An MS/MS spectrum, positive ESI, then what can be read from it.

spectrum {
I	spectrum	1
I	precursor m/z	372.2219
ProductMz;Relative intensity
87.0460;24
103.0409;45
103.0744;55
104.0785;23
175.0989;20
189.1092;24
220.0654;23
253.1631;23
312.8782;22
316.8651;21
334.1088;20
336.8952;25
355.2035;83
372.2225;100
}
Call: By mass alone: 87.0460 C4H7O2+. Retention time: 161 s.

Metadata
Organism: Homo sapiens
Instrument: maXis
Sample: method: C18 reverse phase, ESI positive, maXis; material: facial skin swab; extract: ethanol-water 1:1; clinical group: healthy
Study: Shiseido skin samples
